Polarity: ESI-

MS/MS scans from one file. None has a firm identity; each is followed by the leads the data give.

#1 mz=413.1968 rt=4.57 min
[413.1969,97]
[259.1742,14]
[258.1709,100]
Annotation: Composition C24H29O6-; not identified further. This scan alone may not settle the call. Much of the strong signal is not assigned to this ion.

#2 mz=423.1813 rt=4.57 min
[379.1937,25]
[379.1518,24]
[361.1413,18]
[351.1591,18]
[335.2028,9]
[307.1706,16] <C21H23O2- (C4H4O4 lost)>
[273.1135,8] <C16H17O4- (C9H10O2 lost)>
[272.1055,19] <C16H16O4-•>
[261.0381,6]
[231.0279,11]
[217.0482,17]
[213.0923,11] <C14H13O2->
[211.0770,5] <C14H11O2->
[201.0920,8] <C13H13O2->
[195.0660,9] <C10H11O4->
[177.0558,100] <C10H9O3->
[176.0480,25] <C10H8O3-•>
[161.0974,21] <C11H13O->
[151.0765,8] <C9H11O2->
[133.0660,51] <C9H9O->
[107.0867,5] <C8H11->
[59.0136,9] <C2H3O2->
Annotation: Ion C25H27O6-, likely [M-H]- of C25H28O6; structure open. Confidence 0.82.

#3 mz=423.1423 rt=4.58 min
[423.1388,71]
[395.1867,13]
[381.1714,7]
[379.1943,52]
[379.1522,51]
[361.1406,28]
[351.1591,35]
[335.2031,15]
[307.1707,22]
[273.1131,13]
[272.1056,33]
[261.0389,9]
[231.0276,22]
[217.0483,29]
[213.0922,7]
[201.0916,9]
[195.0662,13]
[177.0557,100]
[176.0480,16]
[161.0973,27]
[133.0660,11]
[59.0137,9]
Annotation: Neutral losses: CO2 to 379.1522. Fragments with one fitting formula: 59.0137 C2H3O2-. No confident formula. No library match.

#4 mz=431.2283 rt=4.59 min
[431.2288,60] <C21H35O9- (precursor)>
[261.1344,17] <C12H21O6- (C9H14O3 lost)>
[187.0977,49] <C9H15O4->
[125.0973,100] <C8H13O->
[123.0818,8] <C8H11O->
[97.0659,14] <C6H9O->
[57.0342,4] <C3H5O->
Annotation: Best ion formula, uncertain: C21H35O9-.

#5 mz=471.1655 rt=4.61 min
[471.1658,100] <C25H27O9- (precursor)>
[327.1602,13] <C20H23O4- (C5H4O5 lost)>
[117.0194,20] <C4H5O4->
Annotation: Best ion formula, uncertain: C25H27O9-. Confidence 0.57.

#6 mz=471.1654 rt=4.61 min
[471.1653,54] <C25H27O9- (precursor)>
[327.1602,48] <C20H23O4- (C5H4O5 lost)>
[253.1235,31] <C17H17O2->
[117.0195,100] <C4H5O4->
[83.0503,14] <C5H7O->
[73.0294,33] <C3H5O2->
Annotation: Ion C25H27O9-, likely [M-H]- of C25H28O9; structure open. This scan alone may not settle the call. Confidence 0.85.

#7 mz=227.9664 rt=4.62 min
[227.9667,16] <C8H7BrNO2- (precursor)>
[78.9187,100] <Br- (C8H7NO2 lost)>
Annotation: Ion C8H7BrNO2-, likely [M-H]- of C8H8BrNO2; structure open. Confidence 0.99.

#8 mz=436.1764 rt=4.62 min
[436.1776,27] <C25H26NO6- (precursor)>
[392.1512,4] <C23H22NO5- (C2H4O lost)>
[367.1062,100] <C20H17NO6-•>
[176.0351,81] <C9H6NO3->
[175.0273,42] <C9H5NO3-•>
Annotation: Ion C25H26NO6-, likely [M-H]- of C25H27NO6; structure open. Confidence 0.83.

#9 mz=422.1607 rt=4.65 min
[422.1615,21] <C24H24NO6- (precursor)>
[353.0906,88] <C19H15NO6-•>
[220.0615,100] <C11H10NO4->
Annotation: Best ion formula, uncertain: C24H24NO6-. Confidence 0.83.

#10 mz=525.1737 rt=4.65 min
[413.1973,100] <C24H29O6- (C2HNaO4 lost)>
[123.0453,18] <C7H7O2->
Annotation: Ion C26H30NaO10-, likely [M-H+HCOONa]- of C25H30O8; structure open. This ion alone may not settle the call. Confidence 0.84.

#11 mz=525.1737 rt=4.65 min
[457.1873,88] <C25H29O8- (CHNaO2 lost)>
[313.1812,55] <C20H25O3->
[117.0194,100] <C4H5O4->
[73.0293,33] <C3H5O2->
Annotation: Best ion formula, uncertain: C26H30NaO10-. This ion alone may not settle the call. Confidence 0.90.

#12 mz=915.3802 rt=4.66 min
[457.1872,100] <C25H29O8->
[413.1973,96] <C24H29O6->
Annotation: Best ion formula, uncertain: C50H59O16-. Confidence 0.83.

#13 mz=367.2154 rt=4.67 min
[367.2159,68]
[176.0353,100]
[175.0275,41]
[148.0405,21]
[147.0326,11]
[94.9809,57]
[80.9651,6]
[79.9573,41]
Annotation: Candidate ion formulas, none certain: C19H32N2O3P- (score 0.09, explains 78%). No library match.

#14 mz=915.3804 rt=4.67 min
[457.1871,100] <C25H29O8->
[413.1968,36] <C24H29O6->
[313.1813,18] <C20H25O3->
[117.0194,26] <C4H5O4->
Annotation: Best ion formula, uncertain: C50H59O16-. Confidence 0.84.

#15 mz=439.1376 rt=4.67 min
[427.1371,41]
[411.1815,100]
[409.1270,54] <C21H22NaO7- (CH2O lost)>
[395.1527,16]
[391.1168,27] <C21H20NaO6- (CH4O2 lost)>
[377.1357,40]
[359.1266,26] <C21H20NaO4- (CH4O4 lost)>
[351.2004,20]
[339.1599,44]
[295.1704,20]
[237.1285,28] <C17H17O->
[201.0016,17] <C5H6NaO7->
[195.0662,51] <C10H11O4->
[157.0118,56] <C4H6NaO5->
[151.0767,13] <C9H11O2->
[139.0013,61] <C4H4NaO4->
[133.0660,12] <C9H9O->
[117.0194,16] <C4H5O4->
[113.0246,13] <C5H5O3->
Annotation: Ion C22H24NaO8-, likely [M+Na-2H]- of C22H26O8; structure open. This ion alone may not settle the call. Confidence 0.75.

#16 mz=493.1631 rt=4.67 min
[457.1872,100] <C25H29O8- (HCl lost)>
[313.1807,30] <C20H25O3- (C5H5ClO5 lost)>
[117.0196,60] <C4H5O4->
Annotation: Best ion formula, uncertain: C25H30ClO8-. Confidence 0.65.
Chance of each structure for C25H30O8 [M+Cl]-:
CC12C=CC(=O)C=C1CCC1C2C(=O)CC2(C)C1CCC2(O)C(=O)COC(=O)CCC(=O)O: 0.15
something else: 0.85

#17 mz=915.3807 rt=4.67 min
[457.1877,100] <C25H29O8->
[413.1974,37] <C24H29O6->
Annotation: Best ion formula, uncertain: C50H59O16-. Confidence 0.83.

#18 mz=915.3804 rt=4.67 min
[457.1873,100] <C25H29O8->
[117.0193,34] <C4H5O4->
Annotation: Best ion formula, uncertain: C50H59O16-. This scan alone may not settle the call. Confidence 0.81.

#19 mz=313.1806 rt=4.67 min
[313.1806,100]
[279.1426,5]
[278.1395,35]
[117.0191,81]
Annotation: Composition C20H25O3-; not identified further. May be an in-source fragment.

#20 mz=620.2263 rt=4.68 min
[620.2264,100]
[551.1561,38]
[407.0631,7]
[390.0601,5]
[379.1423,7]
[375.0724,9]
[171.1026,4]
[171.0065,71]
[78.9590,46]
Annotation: Candidate ion formulas, none certain: C30H39NO11P- (score 0.65, explains 100%). If right, neutral C30H40NO11P, [M-H]-. Assuming C30H39NO11P-: main product ions: 390.0601 C14H17NO10P-, 171.1026 C9H15O3-, 171.0065 C3H8O6P-, 78.9590 O3P-. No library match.

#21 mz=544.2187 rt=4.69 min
[512.1931,38] <C27H30NO9- (CH4O lost)>
[223.0613,100] <C11H11O5->
[111.0451,18] <C6H7O2->
Annotation: Best ion formula, uncertain: C28H34NO10-. This ion alone may not settle the call. Confidence 0.87.

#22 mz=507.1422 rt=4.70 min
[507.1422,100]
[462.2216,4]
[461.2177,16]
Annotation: Best ion formula, uncertain: C25H28ClO9-. This ion alone may not settle the call.
